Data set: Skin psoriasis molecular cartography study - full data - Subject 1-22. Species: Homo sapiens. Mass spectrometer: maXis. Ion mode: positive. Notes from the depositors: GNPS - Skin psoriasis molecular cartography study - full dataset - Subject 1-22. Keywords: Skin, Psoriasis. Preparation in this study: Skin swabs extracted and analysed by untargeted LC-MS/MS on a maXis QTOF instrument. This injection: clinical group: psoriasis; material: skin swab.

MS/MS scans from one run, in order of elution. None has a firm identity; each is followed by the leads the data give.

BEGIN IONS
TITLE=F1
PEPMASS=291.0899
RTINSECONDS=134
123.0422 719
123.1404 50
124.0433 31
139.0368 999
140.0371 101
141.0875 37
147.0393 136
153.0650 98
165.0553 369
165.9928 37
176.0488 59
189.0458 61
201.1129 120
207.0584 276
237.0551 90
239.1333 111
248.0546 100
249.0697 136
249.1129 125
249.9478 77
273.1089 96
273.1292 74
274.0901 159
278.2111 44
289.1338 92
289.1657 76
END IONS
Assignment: Formula candidates: C13H15N4O2S+ (score 0.11, explains 60%).

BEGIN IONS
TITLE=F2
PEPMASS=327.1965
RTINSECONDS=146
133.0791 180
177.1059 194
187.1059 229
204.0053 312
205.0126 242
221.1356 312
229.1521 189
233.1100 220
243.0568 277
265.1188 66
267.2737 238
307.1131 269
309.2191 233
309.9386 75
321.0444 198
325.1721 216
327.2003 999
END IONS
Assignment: Tentative composition C18H31O3S+. This scan alone may not settle the call. Some main peaks are unassigned, so the spectrum may be mixed.

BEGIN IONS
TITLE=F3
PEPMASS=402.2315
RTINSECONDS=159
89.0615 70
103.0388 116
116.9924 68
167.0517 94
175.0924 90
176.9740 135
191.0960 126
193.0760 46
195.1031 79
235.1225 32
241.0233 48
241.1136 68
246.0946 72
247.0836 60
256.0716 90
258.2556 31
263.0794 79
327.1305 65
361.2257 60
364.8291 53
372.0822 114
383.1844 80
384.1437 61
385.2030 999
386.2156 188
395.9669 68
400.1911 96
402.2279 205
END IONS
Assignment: Mass differences fit NH3 to 385.2030. Small ions: 103.0388 C4H7O3+.

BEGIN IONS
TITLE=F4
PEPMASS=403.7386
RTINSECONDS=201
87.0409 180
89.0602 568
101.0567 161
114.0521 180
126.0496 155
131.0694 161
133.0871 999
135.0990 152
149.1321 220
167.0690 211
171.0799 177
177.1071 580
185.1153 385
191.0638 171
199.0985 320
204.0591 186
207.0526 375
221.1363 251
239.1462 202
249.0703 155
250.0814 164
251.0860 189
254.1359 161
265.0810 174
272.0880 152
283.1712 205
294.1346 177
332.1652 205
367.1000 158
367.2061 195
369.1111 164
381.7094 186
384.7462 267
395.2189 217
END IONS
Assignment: Small ions: 149.1321 C11H17+, 89.0602 C4H9O2+.

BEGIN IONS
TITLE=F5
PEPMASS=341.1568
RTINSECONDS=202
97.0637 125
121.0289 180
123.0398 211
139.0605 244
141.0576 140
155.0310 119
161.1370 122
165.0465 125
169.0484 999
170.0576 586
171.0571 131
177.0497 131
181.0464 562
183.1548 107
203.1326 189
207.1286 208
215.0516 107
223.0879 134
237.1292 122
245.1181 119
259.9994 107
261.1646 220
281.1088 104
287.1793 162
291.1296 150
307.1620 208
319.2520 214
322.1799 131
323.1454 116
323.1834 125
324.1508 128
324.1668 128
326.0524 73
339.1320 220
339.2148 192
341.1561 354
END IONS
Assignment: Mass differences fit H2O to 323.1454.

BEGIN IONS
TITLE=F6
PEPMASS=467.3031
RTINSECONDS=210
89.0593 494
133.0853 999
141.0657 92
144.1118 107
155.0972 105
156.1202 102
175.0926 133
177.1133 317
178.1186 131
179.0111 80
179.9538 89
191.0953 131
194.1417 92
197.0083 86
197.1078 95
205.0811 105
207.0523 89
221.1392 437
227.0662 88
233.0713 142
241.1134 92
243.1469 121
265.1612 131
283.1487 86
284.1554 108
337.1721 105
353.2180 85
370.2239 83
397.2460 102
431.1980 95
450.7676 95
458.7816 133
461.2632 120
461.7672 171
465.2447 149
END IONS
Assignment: Small ions: 144.1118 C6H14N3O+, 89.0593 C4H9O2+.

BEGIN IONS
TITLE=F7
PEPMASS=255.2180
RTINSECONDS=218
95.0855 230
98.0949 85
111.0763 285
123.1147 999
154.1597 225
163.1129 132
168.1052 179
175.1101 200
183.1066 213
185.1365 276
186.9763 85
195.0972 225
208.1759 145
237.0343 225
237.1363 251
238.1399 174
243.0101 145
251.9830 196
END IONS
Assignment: Small ions: 98.0949 C6H12N+.

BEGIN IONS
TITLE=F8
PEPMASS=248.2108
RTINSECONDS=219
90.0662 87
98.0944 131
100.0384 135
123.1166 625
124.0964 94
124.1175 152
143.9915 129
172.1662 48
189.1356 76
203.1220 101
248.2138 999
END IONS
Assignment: Mass differences fit C3H9N to 189.1356. Small ions: 123.1166 C9H15+.

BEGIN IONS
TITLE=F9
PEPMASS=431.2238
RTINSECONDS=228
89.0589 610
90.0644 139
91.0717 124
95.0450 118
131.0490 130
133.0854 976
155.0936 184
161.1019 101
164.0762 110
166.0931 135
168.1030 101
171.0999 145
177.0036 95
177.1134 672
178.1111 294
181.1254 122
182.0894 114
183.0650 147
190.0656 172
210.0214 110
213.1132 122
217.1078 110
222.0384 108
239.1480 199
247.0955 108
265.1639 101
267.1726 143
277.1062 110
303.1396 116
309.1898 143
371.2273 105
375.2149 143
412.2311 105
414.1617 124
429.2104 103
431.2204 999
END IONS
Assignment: Small ions: 89.0589 C4H9O2+.

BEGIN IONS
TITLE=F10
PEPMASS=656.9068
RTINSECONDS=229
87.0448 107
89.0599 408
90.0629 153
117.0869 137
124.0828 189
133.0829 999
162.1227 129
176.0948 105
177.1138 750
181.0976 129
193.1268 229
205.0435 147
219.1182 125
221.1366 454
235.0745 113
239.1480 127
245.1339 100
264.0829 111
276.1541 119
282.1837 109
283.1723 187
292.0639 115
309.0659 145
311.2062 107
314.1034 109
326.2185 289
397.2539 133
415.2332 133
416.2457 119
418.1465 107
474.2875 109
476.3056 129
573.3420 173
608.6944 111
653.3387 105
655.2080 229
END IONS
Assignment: Small ions: 162.1227 C6H16N3O2+, 89.0599 C4H9O2+, 87.0448 C4H7O2+.

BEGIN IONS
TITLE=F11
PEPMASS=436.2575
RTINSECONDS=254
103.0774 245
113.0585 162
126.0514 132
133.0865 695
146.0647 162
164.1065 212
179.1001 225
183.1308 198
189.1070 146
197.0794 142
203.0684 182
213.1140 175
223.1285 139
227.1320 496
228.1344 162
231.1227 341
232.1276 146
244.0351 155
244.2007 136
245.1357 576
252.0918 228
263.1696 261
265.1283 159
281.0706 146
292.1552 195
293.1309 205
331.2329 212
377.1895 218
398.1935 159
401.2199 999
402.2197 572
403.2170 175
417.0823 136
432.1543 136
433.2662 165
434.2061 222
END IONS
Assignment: Tentative composition C20H38NO9+. This scan alone may not settle the call.

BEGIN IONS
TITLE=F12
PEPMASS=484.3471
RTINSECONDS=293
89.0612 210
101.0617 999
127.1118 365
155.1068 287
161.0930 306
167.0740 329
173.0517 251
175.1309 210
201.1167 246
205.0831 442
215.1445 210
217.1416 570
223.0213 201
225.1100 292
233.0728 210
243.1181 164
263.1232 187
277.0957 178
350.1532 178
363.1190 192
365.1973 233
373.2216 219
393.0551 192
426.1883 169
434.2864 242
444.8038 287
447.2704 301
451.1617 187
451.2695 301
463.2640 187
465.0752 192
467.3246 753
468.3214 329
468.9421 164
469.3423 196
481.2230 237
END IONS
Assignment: Small ions: 155.1068 C9H15O2+, 127.1118 C8H15O+.

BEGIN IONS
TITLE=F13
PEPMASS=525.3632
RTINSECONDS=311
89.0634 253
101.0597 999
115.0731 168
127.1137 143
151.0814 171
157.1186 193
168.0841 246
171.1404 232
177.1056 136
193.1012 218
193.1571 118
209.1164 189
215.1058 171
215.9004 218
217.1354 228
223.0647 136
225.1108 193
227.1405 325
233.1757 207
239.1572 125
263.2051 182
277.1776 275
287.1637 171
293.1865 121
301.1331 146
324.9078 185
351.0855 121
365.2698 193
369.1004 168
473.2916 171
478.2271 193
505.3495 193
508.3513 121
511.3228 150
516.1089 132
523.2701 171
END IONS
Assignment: Tentative composition C26H53O10+. Some main peaks are unassigned, so the spectrum may be mixed.

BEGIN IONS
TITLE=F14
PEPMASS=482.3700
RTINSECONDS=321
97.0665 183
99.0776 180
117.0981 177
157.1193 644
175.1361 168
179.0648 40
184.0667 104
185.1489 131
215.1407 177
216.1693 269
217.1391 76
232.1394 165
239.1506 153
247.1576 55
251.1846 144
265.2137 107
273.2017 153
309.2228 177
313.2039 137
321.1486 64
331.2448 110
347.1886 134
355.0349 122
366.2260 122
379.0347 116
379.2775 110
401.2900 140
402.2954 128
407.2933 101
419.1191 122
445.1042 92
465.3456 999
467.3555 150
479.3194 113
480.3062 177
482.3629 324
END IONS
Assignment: Formula candidates: C28H49N3NaO2+ (score 0.15, explains 61%).

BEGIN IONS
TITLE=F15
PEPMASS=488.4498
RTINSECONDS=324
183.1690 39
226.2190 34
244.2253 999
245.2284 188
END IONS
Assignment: Tentative composition C28H59N2O4+. What was isolated is the M+1 isotope of that ion. (p = 0.61)

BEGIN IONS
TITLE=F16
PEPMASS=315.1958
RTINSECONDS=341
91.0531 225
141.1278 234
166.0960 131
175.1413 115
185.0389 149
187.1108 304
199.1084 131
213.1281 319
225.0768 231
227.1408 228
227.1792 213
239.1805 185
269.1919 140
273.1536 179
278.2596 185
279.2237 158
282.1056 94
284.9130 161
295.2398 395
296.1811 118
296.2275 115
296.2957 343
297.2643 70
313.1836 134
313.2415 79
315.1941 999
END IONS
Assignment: C20H27O3+; most likely C20H26O3 as [M+H]+. No structure assigned.
